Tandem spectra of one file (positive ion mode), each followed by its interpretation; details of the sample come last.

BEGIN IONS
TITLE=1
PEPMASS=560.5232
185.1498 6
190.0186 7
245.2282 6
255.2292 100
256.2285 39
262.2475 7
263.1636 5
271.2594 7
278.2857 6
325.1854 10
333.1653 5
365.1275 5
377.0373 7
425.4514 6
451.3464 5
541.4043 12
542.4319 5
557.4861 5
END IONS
Best ion formula, uncertain: C33H70NO5+. This scan alone may not settle the call. Much of the strong signal is not assigned to this ion. RT = 779 s

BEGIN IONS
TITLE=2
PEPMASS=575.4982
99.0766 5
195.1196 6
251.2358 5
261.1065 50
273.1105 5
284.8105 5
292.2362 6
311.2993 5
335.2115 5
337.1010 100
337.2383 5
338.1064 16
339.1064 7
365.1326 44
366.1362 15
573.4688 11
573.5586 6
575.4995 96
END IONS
Best ion formula, uncertain: C35H68NaO4+. This ion alone may not settle the call. Much of the strong signal is not assigned to this ion. RT = 784 s

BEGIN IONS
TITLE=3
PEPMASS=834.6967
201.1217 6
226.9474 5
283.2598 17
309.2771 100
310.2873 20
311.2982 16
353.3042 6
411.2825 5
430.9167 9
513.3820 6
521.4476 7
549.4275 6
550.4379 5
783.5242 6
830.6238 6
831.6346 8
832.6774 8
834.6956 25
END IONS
Best ion formula, uncertain: C54H92NO5+. This ion alone may not settle the call. Confidence 0.60. RT = 784 s.
Fragment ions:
- 309.2771: C20H37O2+
- 353.3042: C22H41O3+
- 549.4275: C37H57O3+
- 834.6956: C54H92NO5+ precursor

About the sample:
Organism or sample type: Homo sapiens
Acquired on: maXis
Study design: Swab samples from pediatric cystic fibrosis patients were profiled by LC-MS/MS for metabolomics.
Sample metadata: clinical group: pediatric cystic fibrosis; method: maXis LC-MS/MS
Dataset: Pediatric CF samples
Keywords: Cystic fibrosis, pediatric
